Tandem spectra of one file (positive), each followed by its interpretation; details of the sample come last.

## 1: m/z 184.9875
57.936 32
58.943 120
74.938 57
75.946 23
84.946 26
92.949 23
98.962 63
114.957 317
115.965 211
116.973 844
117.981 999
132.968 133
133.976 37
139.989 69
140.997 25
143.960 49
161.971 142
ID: Likely inorganic or metal-containing ion. Estimated probability 0.80. Observed at 6.5 min.

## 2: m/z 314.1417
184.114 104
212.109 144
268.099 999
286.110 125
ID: [M+H]+ of C18H19NO4; best candidate, uncertain: Coumarin 314, CCOC(=O)c1cc2cc3c4c(c2oc1=O)CCCN4CCC3. This scan alone may not settle the call. Estimated probability 0.67. Observed at 6.6 min.
Assigned peaks: 286.110 C16H16NO4+ (C2H4 lost); 268.099 C16H14NO3+ (C2H6O lost); 212.109 C14H14NO+; 184.114 C13H14N+
Candidates for C18H19NO4 [M+H]+, with the chance of each: Coumarin 314, CCOC(=O)c1cc2cc3c4c(c2oc1=O)CCCN4CCC3 0.67; something else 0.33

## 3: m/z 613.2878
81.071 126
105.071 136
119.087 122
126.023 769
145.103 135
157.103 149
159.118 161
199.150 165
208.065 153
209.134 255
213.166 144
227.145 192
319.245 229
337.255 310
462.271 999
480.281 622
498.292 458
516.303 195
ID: [M+NH4]+ of C26H45NO10S2; a weak lead is 3-Sulfocholyltaurine, CC(CCC(=O)NCCS(=O)(=O)O)C1CCC2C3C(O)CC4CC(OS(=O)(=O)O)CCC4(C)C3CC(O)C12C or something close to it. Estimated probability 0.52. Observed at 6.6 min.
Assigned peaks: 516.303 C26H46NO7S+ (H3NO3S lost); 498.292 C23H48NO6S2+; 208.065 C7H14NO4S+; 159.118 C12H15+; 157.103 C12H13+; 126.023 C2H8NO3S+; 119.087 C9H11+; 105.071 C8H9+; 81.071 C6H9+
Candidates for C26H45NO10S2 [M+NH4]+, with the chance of each: 3-Sulfocholyltaurine, CC(CCC(=O)NCCS(=O)(=O)O)C1CCC2C3C(O)CC4CC(OS(=O)(=O)O)CCC4(C)C3CC(O)C12C 0.26; CC(CCC(=O)NCCS(=O)(=O)O)C1CCC2C3C(OS(=O)(=O)O)CC4CC(O)CCC4(C)C3CC(O)C12C 0.16; something else 0.58

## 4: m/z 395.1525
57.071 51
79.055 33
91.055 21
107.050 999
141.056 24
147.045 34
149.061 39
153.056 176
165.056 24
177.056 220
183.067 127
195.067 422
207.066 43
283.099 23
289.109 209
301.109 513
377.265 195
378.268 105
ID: Ion formula probably C23H23O6+. This scan alone may not settle the call. Estimated probability 0.72. Observed at 6.6 min.
Assigned peaks: 301.109 C17H17O5+ (C6H6O lost); 289.109 C16H17O5+; 207.066 C11H11O4+; 195.067 C10H11O4+; 183.067 C9H11O4+; 177.056 C10H9O3+; 153.056 C8H9O3+; 107.050 C7H7O+; 57.071 C4H9+

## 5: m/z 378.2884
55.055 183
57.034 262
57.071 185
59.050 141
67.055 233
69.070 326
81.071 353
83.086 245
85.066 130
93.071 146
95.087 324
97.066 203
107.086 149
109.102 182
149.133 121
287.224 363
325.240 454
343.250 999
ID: Tentatively the lipid MG 16:1;O2 (C19H36O6, [M+NH4]+). Estimated probability 0.58. Observed at 6.7 min.
Assigned peaks: 343.250 C19H35O5+ (H2O + NH3 lost); 325.240 C19H33O4+ (2 H2O + NH3 lost); 287.224 C16H31O4+ (C3H9NO2 lost); 149.133 C11H17+; 109.102 C8H13+; 107.086 C8H11+; 97.066 C6H9O+; 95.087 C7H11+; 93.071 C7H9+; 85.066 C5H9O+; 83.086 C6H11+; 81.071 C6H9+; 69.070 C5H9+; 67.055 C5H7+; 59.050 C3H7O+; 57.071 C4H9+; 57.034 C3H5O+; 55.055 C4H7+

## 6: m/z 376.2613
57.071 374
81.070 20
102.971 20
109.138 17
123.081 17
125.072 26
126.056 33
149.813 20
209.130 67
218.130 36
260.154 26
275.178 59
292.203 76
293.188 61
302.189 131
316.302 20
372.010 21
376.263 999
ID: [M+H]+ of C21H33N3O3, probably CC(C)(C)C(=O)Nc1cc(NC(=O)C(C)(C)C)cc(NC(=O)C(C)(C)C)c1. Estimated probability 0.74. Observed at 6.5 min.
Assigned peaks: 376.263 precursor; 302.189 C17H24N3O2+ (C4H10O lost); 275.178 C16H23N2O2+; 218.130 C12H16N3O+; 209.130 C11H17N2O2+; 126.056 C6H8NO2+; 125.072 C6H9N2O+; 123.081 C8H11O+; 81.070 C6H9+; 57.071 C4H9+
Candidates for C21H33N3O3 [M+H]+, with the chance of each: CC(C)(C)C(=O)Nc1cc(NC(=O)C(C)(C)C)cc(NC(=O)C(C)(C)C)c1 0.74; something else 0.26

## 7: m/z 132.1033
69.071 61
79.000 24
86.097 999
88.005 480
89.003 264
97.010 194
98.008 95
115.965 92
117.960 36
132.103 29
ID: Ion formula probably C6H14NO2+. This scan alone may not settle the call. Estimated probability 0.51. Observed at 6.4 min.
Assigned peaks: 132.103 precursor; 86.097 C5H12N+ (CH2O2 lost); 69.071 C5H9+ (CH5NO2 lost)

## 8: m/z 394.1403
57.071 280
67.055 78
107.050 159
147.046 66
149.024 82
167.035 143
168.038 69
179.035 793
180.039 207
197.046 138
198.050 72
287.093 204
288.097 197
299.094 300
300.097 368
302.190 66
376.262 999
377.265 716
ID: Ion formula probably C23H21O6+. The selected precursor is its M+1 isotope peak. Estimated probability 0.68. Observed at 6.6 min.

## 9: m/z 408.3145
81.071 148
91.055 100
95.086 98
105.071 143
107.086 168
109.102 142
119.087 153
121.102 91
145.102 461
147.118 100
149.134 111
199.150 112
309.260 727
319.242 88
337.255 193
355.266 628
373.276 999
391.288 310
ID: [M+NH4]+ of C24H38O4; best candidate, uncertain: 12-Ketolithocholic acid, CC(CCC(=O)O)C1CCC2C3CCC4CC(O)CCC4(C)C3CC(=O)C12C. This scan alone may not settle the call. Estimated probability 0.56. Observed at 6.6 min.
Assigned peaks: 391.288 C24H39O4+ (NH3 lost); 373.276 C24H37O3+ (H2O + NH3 lost); 355.266 C24H35O2+ (2 H2O + NH3 lost); 337.255 C24H33O+ (H9NO3 lost); 319.242 C24H31+ (H11NO4 lost); 309.260 C23H33+ (CH9NO4 lost); 199.150 C15H19+; 149.134 C11H17+; 147.118 C11H15+; 145.102 C11H13+; 121.102 C9H13+; 119.087 C9H11+; 109.102 C8H13+; 107.086 C8H11+; 105.071 C8H9+; 95.086 C7H11+; 91.055 C7H7+; 81.071 C6H9+
Candidates for C24H38O4 [M+NH4]+, with the chance of each: 12-Ketolithocholic acid, CC(CCC(=O)O)C1CCC2C3CCC4CC(O)CCC4(C)C3CC(=O)C12C 0.56; 3a,7k-chenodeoxy-cholic-acid, CC(CCC(=O)O)C1CCC2C3C(=O)CC4CC(O)CCC4(C)C3CCC12C 0.05; 3beta-Hydroxy-11-oxo-5beta-cholan-24-oic Acid, CC(CCC(=O)O)C1CCC2C3CCC4CC(O)CCC4(C)C3C(=O)CC12C 0.03; CC(CCC(=O)O)C1CCC2C3CC(=O)C4CC(O)CCC4(C)C3CCC12C 0.03; something else 0.33

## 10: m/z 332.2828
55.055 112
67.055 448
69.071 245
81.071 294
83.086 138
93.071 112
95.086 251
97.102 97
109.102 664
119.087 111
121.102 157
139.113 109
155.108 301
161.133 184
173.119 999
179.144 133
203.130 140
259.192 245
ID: Likely formula C18H34O4 ([M+NH4]+, ion C18H38NO4+). Estimated probability 0.84. Observed at 6.4 min.
Assigned peaks: 259.192 C14H27O4+ (C4H11N lost); 203.130 C10H19O4+; 179.144 C12H19O+; 173.119 C9H17O3+; 161.133 C12H17+; 155.108 C9H15O2+; 139.113 C9H15O+; 121.102 C9H13+; 119.087 C9H11+; 109.102 C8H13+; 97.102 C7H13+; 95.086 C7H11+; 93.071 C7H9+; 83.086 C6H11+; 81.071 C6H9+; 69.071 C5H9+; 67.055 C5H7+; 55.055 C4H7+

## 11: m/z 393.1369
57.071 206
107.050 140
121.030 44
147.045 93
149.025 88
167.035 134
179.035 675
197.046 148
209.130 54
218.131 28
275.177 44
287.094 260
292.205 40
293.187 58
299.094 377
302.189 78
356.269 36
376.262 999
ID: Composition C23H21O6+; not identified further. Likely class: Diarylheptanoids. Estimated probability 1.00. Observed at 6.6 min.
Assigned peaks: 299.094 C17H15O5+ (C6H6O lost); 287.094 C16H15O5+; 197.046 C9H9O5+; 179.035 C9H7O4+; 167.035 C8H7O4+; 149.025 C8H5O3+; 147.045 C9H7O2+; 121.030 C7H5O2+; 107.050 C7H7O+; 57.071 C4H9+

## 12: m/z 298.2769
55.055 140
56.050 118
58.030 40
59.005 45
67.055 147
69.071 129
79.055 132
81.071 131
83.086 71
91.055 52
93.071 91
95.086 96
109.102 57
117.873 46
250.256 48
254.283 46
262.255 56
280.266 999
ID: Ion formula probably C18H36NO2+. This scan alone may not settle the call. Estimated probability 0.77. Observed at 6.5 min.
Assigned peaks: 280.266 C18H34NO+ (H2O lost); 262.255 C18H32N+ (2 H2O lost); 254.283 C17H36N+ (CO2 lost); 250.256 C17H32N+ (CH4O2 lost); 109.102 C8H13+; 95.086 C7H11+; 93.071 C7H9+; 91.055 C7H7+; 83.086 C6H11+; 81.071 C6H9+; 79.055 C6H7+; 69.071 C5H9+; 67.055 C5H7+; 56.050 C3H6N+; 55.055 C4H7+

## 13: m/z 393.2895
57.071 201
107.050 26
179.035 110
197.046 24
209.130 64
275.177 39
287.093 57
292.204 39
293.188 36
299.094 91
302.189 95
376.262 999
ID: [M+NH4]+ of C21H33N3O3; best candidate, uncertain: CC(C)(C)C(=O)Nc1cc(NC(=O)C(C)(C)C)cc(NC(=O)C(C)(C)C)c1. This scan alone may not settle the call. Estimated probability 0.50. Observed at 6.6 min.
Assigned peaks: 376.262 C21H34N3O3+ (NH3 lost); 57.071 C4H9+
Candidates for C21H33N3O3 [M+NH4]+, with the chance of each: CC(C)(C)C(=O)Nc1cc(NC(=O)C(C)(C)C)cc(NC(=O)C(C)(C)C)c1 0.50; something else 0.50

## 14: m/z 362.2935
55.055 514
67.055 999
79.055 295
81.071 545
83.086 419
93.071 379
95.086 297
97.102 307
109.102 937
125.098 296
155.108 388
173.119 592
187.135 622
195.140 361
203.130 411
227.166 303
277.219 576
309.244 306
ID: Likely formula C19H36O5 ([M+NH4]+, ion C19H40NO5+). This scan alone may not settle the call. Estimated probability 0.83. Observed at 6.4 min.
Assigned peaks: 309.244 C19H33O3+ (2 H2O + NH3 lost); 277.219 C18H29O2+ (CH11NO3 lost); 203.130 C10H19O4+; 195.140 C12H19O2+; 187.135 C10H19O3+; 173.119 C9H17O3+; 155.108 C9H15O2+; 125.098 C8H13O+; 109.102 C8H13+; 97.102 C7H13+; 95.086 C7H11+; 93.071 C7H9+; 83.086 C6H11+; 81.071 C6H9+; 79.055 C6H7+; 67.055 C5H7+; 55.055 C4H7+

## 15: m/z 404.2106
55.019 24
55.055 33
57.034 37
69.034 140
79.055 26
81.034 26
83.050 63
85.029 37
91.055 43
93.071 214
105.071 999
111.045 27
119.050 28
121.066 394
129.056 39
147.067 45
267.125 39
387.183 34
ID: [M+H-H2O]+ of C23H27N5O3; a weak lead is Prazobind, COc1cc2nc(N3CCN(C(=O)C4=CC5C=CC4CC5)CC3)nc(N)c2cc1OC or something close to it. This scan alone may not settle the call. Estimated probability 0.59. Observed at 6.4 min.
Assigned peaks: 147.067 C7H7N4+; 121.066 C8H9O+; 105.071 C8H9+; 93.071 C7H9+; 91.055 C7H7+; 83.050 C5H7O+; 69.034 C4H5O+
Candidates for C23H27N5O3 [M+H-H2O]+, with the chance of each: Prazobind, COc1cc2nc(N3CCN(C(=O)C4=CC5C=CC4CC5)CC3)nc(N)c2cc1OC 0.25; something else 0.75

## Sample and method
Organism or sample type: Mus musculus
Acquired on: Q Exactive
Data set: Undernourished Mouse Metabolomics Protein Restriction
